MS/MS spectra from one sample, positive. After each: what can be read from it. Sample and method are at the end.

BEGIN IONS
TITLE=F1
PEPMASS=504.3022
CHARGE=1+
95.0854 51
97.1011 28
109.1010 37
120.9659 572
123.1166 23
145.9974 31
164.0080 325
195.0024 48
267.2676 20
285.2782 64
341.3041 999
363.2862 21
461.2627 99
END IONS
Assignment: Probably LPE 18:0, C23H48NO7P, as [M+Na]+. Estimated probability 0.75. Observed at 22.8 min.
Peak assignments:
  461.2627 C21H43NaO7P+ (C2H5N lost)
  341.3041 C21H41O3+ (C2H7NNaO4P lost)
  285.2782 C18H37O2+
  195.0024 C3H9NaO6P+
  164.0080 C2H8NNaO4P+
  95.0854 C7H11+

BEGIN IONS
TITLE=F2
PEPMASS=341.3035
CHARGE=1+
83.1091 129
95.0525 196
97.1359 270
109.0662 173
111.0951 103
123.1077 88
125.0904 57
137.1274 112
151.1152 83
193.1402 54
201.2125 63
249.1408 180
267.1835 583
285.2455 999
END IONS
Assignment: The ion is C21H41O3+. This scan alone may not settle the call. Some main peaks are unassigned, so the spectrum may be mixed. Observed at 22.8 min.

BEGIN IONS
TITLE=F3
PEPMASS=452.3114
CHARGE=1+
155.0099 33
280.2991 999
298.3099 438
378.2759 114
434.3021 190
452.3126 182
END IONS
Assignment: Tentatively the lipid LPE O-17:1 (C22H46NO6P, [M+H]+). Estimated probability 0.64. Observed at 23.5 min.
Peak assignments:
  452.3126 precursor
  434.3021 C22H45NO5P+ (H2O lost)
  378.2759 C19H41NO4P+ (C3H6O2 lost)
  298.3099 C19H40NO+ (C3H7O5P lost)
  280.2991 C19H38N+ (C3H9O6P lost)

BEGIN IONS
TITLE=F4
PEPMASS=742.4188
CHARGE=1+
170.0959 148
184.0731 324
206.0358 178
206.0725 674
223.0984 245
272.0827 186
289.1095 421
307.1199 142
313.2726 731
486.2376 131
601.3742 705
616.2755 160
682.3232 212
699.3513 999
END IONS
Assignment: Fragments with one fitting formula: 170.0959 C12H12N+. Observed at 24.8 min.

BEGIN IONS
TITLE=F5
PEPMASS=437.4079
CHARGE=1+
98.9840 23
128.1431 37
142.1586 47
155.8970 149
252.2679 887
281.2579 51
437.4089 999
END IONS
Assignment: Best ion formula, uncertain: C27H53N2O2+. Estimated probability 0.73. Observed at 25.0 min.
Peak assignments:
  437.4089 precursor
  281.2579 C17H33N2O+ (C10H20O lost)
  252.2679 C17H34N+ (C10H19NO2 lost)
  142.1586 C9H20N+
  128.1431 C8H18N+

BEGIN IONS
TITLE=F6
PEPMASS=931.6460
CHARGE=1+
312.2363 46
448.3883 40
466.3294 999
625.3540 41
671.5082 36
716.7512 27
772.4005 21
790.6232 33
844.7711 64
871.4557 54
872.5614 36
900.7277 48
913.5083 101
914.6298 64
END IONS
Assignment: Probably LPE O-18:1, C23H48NO6P, as [2M+H]+. This ion alone may not settle the call. Estimated probability 0.80. Observed at 25.9 min.
Peak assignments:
  448.3883 C25H55NO3P+

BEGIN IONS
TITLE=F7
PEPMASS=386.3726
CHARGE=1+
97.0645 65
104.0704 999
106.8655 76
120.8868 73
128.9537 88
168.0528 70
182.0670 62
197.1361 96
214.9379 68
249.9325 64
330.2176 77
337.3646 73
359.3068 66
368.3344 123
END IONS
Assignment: Fragments with one fitting formula: 104.0704 C4H10NO2+, 97.0645 C6H9O+. Observed at 27.6 min.

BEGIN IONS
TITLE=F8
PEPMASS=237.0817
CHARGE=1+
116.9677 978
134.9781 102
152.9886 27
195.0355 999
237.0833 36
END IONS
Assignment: Reads as calcium adduct ion (CaC8H21O3S+). Estimated probability 0.93. Observed at 28.3 min.

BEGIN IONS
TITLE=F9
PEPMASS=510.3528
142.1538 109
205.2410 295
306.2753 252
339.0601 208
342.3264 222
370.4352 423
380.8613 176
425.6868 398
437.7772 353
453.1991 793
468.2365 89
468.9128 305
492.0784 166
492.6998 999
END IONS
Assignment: Best ion formula, uncertain: C25H53NO7P+. Observed at 29.1 min.

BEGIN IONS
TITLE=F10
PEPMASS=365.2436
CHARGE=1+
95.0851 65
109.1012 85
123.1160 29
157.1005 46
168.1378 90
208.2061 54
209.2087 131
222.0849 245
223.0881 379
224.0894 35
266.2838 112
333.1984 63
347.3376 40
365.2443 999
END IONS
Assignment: Best ion formula, uncertain: C23H34NaO2+. This ion alone may not settle the call. Observed at 30.0 min.

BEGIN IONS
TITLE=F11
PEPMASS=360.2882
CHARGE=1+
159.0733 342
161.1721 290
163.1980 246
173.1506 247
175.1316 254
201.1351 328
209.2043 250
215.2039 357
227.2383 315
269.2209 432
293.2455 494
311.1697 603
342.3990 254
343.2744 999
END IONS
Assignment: Best ion formula, uncertain: C23H38NO2+. Some main peaks are unassigned, so the spectrum may be mixed. Observed at 31.2 min.

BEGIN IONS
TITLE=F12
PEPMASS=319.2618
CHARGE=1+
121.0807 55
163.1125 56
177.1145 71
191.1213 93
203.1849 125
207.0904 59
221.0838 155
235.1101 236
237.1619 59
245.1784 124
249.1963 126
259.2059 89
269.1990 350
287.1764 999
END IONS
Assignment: The ion is C21H35O2+. This scan alone may not settle the call. Some main peaks are unassigned, so the spectrum may be mixed. Observed at 31.4 min.

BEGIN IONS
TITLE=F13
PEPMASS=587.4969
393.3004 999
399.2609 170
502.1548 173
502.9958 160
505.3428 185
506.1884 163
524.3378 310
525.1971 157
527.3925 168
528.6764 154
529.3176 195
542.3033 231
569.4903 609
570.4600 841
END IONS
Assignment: Formula candidates: C33H67N2O6+, score 0.43. Observed at 32.8 min.

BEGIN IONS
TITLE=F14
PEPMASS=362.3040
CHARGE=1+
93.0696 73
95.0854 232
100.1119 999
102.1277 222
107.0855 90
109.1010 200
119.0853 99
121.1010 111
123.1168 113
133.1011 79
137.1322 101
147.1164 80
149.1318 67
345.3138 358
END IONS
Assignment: Best ion formula, uncertain: C23H40NO2+. Estimated probability 0.76. Observed at 32.9 min.
Peak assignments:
  149.1318 C11H17+
  147.1164 C11H15+
  137.1322 C10H17+
  133.1011 C10H13+
  123.1168 C9H15+
  121.1010 C9H13+
  119.0853 C9H11+
  109.1010 C8H13+
  107.0855 C8H11+
  102.1277 C6H16N+
  100.1119 C6H14N+
  95.0854 C7H11+
  93.0696 C7H9+

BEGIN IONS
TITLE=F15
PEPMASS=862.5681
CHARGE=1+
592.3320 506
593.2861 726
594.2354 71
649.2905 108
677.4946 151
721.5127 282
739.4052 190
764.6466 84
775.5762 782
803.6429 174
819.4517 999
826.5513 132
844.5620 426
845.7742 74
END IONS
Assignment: Mass differences fit H2O to 844.5620, 2 H2O to 826.5513. Observed at 33.1 min.

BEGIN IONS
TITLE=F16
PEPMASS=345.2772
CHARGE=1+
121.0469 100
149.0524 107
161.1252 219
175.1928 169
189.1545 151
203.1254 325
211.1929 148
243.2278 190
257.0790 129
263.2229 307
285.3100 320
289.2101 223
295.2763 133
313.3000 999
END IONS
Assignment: The ion is C23H37O2+. This scan alone may not settle the call. Some main peaks are unassigned, so the spectrum may be mixed. Observed at 33.1 min.

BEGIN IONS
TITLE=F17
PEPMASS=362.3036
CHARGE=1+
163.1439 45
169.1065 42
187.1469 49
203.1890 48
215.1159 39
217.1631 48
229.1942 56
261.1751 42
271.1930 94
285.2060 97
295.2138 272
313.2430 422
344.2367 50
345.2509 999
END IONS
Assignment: Best ion formula, uncertain: C23H40NO2+. Some main peaks are unassigned, so the spectrum may be mixed. Observed at 34.7 min.

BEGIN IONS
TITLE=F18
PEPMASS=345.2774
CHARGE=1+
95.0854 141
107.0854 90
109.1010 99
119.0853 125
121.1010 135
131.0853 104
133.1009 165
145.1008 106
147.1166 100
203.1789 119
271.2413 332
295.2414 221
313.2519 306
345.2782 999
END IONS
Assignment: C23H37O2+; most likely C23H36O2 as [M+H]+. No structure assigned. Class: Fatty Acyls. Estimated probability 0.74. Observed at 34.8 min.
Peak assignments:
  345.2782 precursor
  313.2519 C22H33O+ (CH4O lost)
  295.2414 C22H31+ (CH6O2 lost)
  271.2413 C20H31+ (C3H6O2 lost)
  203.1789 C15H23+ (C8H14O2 lost)
  147.1166 C11H15+ (C12H22O2 lost)
  145.1008 C11H13+
  133.1009 C10H13+
  131.0853 C10H11+
  121.1010 C9H13+
  119.0853 C9H11+
  109.1010 C8H13+
  107.0854 C8H11+
  95.0854 C7H11+

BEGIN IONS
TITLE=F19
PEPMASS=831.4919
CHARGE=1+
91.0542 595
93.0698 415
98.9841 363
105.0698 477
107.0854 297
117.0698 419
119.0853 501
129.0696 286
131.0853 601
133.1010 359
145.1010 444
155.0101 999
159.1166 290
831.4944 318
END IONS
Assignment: Fragments with one fitting formula: 159.1166 C12H15+, 145.1010 C11H13+, 133.1010 C10H13+, 131.0853 C10H11+, 129.0696 C10H9+, 119.0853 C9H11+, 117.0698 C9H9+, 107.0854 C8H11+, 105.0698 C8H9+, 93.0698 C7H9+, 91.0542 C7H7+. Observed at 36.3 min.

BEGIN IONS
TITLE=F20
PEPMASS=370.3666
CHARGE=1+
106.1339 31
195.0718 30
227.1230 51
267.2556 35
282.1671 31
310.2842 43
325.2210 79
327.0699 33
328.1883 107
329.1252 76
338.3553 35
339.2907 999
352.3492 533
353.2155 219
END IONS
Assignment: Best ion formula, uncertain: C23H48NO2+. Some main peaks are unassigned, so the spectrum may be mixed. Observed at 37.3 min.

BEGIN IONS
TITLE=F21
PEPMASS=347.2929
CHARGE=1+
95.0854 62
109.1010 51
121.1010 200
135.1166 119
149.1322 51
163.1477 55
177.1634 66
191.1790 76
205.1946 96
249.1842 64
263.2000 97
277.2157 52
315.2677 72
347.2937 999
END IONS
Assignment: Tentatively the lipid FA 22:4 methyl ester (C23H38O2, [M+H]+). Estimated probability 0.60. Observed at 38.1 min.
Peak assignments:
  347.2937 precursor
  315.2677 C22H35O+ (CH4O lost)
  277.2157 C18H29O2+ (C5H10 lost)
  263.2000 C17H27O2+ (C6H12 lost)
  249.1842 C16H25O2+ (C7H14 lost)
  205.1946 C15H25+ (C8H14O2 lost)
  191.1790 C14H23+ (C9H16O2 lost)
  177.1634 C13H21+ (C10H18O2 lost)
  163.1477 C12H19+ (C11H20O2 lost)
  149.1322 C11H17+ (C12H22O2 lost)
  135.1166 C10H15+
  121.1010 C9H13+
  109.1010 C8H13+
  95.0854 C7H11+

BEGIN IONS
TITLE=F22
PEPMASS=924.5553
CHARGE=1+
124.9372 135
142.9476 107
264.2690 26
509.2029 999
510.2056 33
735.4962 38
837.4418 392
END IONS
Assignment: Best ion formula, uncertain: C49H83NO13P+. This ion alone may not settle the call. Observed at 39.5 min.

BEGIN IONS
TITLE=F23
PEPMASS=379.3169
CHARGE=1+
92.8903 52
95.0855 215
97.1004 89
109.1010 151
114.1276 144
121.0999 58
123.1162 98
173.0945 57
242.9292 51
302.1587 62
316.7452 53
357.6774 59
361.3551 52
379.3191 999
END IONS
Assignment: Fragments with one fitting formula: 123.1162 C9H15+, 114.1276 C7H16N+, 109.1010 C8H13+, 97.1004 C7H13+, 95.0855 C7H11+. Observed at 39.8 min.

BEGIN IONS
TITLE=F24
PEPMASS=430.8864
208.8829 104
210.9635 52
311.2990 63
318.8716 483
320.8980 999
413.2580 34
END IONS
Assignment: Likely inorganic or metal-containing ion. This scan alone may not settle the call. Estimated probability 0.78. Observed at 42.5 min.

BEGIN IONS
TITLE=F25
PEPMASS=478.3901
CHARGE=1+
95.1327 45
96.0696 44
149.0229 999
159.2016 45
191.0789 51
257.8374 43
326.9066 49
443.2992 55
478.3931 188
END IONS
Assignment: Formula candidates: C26H56NO4S+, score 0.08. Observed at 42.9 min.

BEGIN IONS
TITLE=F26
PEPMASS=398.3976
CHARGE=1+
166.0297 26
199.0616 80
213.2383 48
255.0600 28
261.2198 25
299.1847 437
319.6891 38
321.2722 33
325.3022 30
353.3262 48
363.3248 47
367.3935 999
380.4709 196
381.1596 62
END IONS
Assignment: Best ion formula, uncertain: C25H52NO2+. Observed at 46.6 min.

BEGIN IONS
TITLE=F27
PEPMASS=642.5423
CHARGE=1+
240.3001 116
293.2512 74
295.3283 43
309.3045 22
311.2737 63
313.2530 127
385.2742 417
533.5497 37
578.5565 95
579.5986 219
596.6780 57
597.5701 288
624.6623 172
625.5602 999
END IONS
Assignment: Best ion formula, uncertain: C41H72NO4+. Some main peaks are unassigned, so the spectrum may be mixed. Observed at 60.8 min.

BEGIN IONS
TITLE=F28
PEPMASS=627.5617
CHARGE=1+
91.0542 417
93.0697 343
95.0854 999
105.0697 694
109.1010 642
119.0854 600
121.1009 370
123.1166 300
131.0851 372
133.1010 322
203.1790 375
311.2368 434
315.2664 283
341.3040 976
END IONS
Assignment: Fragments with one fitting formula: 133.1010 C10H13+, 131.0851 C10H11+, 123.1166 C9H15+, 121.1009 C9H13+, 119.0854 C9H11+, 109.1010 C8H13+, 105.0697 C8H9+, 95.0854 C7H11+, 93.0697 C7H9+, 91.0542 C7H7+. Formula candidates: C37H75N2O5+, score 0.19. Observed at 61.0 min.

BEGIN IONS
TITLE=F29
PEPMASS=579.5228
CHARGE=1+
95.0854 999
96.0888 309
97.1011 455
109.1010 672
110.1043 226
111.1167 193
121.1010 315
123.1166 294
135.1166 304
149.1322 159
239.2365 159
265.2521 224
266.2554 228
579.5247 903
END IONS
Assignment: Fragments with one fitting formula: 149.1322 C11H17+, 135.1166 C10H15+, 123.1166 C9H15+, 121.1010 C9H13+, 111.1167 C8H15+, 109.1010 C8H13+, 97.1011 C7H13+, 95.0854 C7H11+. Formula candidates: C39H67N2O+, score 0.08. Observed at 61.3 min.

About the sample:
Organism: Mus musculus
Mass spectrometer: LTQ Orbitrap Velos
Treatment: West Nile virus E218A mutant
Strain: C57BL/6J
Time: 2 days
Extract: MPLEx chloroform/methanol, lipid phase
Material: brain cortex
Method: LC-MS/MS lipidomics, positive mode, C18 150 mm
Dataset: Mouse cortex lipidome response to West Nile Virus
Tags: omics, lipidomics, WNV
